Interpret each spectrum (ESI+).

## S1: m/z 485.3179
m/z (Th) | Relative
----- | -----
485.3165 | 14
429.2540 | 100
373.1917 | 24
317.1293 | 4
Best ion formula, uncertain: C30H46O3P+. Likely class: Benzene and substituted derivatives. Observed at 1164 s.
Assigned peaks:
485.3165 precursor
429.2540 C26H38O3P+ (loss of C4H8)
373.1917 C22H30O3P+
317.1293 C18H22O3P+

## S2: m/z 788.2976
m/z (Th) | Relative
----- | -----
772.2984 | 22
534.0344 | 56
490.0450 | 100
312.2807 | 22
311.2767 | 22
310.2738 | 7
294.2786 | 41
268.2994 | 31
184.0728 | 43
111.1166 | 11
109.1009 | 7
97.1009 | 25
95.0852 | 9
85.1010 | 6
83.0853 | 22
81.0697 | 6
By mass alone: 111.1166 C8H15+, 109.1009 C8H13+, 97.1009 C7H13+, 95.0852 C7H11+, 85.1010 C6H13+, 83.0853 C6H11+, 81.0697 C6H9+. Formula: undetermined. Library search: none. Observed at 1165 s.

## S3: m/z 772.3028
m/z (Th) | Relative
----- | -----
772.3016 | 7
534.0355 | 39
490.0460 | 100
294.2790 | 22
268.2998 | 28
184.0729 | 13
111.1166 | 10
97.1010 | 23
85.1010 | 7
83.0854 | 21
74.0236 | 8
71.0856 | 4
By mass alone: 111.1166 C8H15+, 97.1010 C7H13+, 85.1010 C6H13+, 83.0854 C6H11+, 74.0236 C2H4NO2+. Formula: undetermined. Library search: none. Observed at 1165 s.

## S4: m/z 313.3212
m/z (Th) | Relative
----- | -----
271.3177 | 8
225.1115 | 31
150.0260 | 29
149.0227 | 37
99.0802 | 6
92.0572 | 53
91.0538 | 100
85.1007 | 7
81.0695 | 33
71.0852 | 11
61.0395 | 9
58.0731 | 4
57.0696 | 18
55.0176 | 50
By mass alone: 99.0802 C6H11O+, 91.0538 C7H7+, 85.1007 C6H13+, 81.0695 C6H9+, 71.0852 C5H11+, 57.0696 C4H9+, 55.0176 C3H3O+. Formula: undetermined. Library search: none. Observed at 1166 s.

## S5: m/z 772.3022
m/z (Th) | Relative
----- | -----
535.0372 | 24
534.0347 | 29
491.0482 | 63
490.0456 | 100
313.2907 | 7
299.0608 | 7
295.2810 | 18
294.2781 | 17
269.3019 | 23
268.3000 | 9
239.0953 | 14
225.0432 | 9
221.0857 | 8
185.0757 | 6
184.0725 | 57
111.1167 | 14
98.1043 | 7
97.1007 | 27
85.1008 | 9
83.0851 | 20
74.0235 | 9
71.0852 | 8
By mass alone: 111.1167 C8H15+, 97.1007 C7H13+, 85.1008 C6H13+, 83.0851 C6H11+, 74.0235 C2H4NO2+, 71.0852 C5H11+. Formula: undetermined. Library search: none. Observed at 1167 s.

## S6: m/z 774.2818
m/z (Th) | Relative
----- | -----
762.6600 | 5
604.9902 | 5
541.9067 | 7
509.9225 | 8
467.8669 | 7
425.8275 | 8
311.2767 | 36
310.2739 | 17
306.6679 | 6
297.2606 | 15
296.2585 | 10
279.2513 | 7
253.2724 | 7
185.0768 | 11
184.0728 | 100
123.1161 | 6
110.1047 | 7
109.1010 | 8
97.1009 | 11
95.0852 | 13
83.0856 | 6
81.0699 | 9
By mass alone: 123.1161 C9H15+, 109.1010 C8H13+, 97.1009 C7H13+, 95.0852 C7H11+, 83.0856 C6H11+, 81.0699 C6H9+. Formula: undetermined. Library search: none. Observed at 1167 s.

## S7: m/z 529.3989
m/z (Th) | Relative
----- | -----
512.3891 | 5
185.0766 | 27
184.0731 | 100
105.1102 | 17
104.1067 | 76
By mass alone: 104.1067 C5H14NO+. Tentative formulas, best first: C32H53N2O4+, score 0.14. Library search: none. Observed at 1169 s.

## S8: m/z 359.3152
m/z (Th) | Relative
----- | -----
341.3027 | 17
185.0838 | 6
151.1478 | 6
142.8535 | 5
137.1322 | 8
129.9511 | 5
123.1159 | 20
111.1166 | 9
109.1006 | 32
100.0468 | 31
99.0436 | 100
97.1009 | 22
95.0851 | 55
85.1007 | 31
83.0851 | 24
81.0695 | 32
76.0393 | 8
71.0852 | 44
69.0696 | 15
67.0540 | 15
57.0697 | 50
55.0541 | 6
Likely the lipid MG 18:0 (C21H42O4, [M+H]+). Observed at 1169 s.
Assigned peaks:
151.1478 C11H19+
137.1322 C10H17+
123.1159 C9H15+
111.1166 C8H15+
109.1006 C8H13+
99.0436 C5H7O2+
97.1009 C7H13+
95.0851 C7H11+
85.1007 C6H13+
83.0851 C6H11+
81.0695 C6H9+
71.0852 C5H11+
69.0696 C5H9+
67.0540 C5H7+
57.0697 C4H9+
55.0541 C4H7+

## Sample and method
Organism or sample type: Homo sapiens
Mass spectrometer: Orbitrap Eclipse
Preparation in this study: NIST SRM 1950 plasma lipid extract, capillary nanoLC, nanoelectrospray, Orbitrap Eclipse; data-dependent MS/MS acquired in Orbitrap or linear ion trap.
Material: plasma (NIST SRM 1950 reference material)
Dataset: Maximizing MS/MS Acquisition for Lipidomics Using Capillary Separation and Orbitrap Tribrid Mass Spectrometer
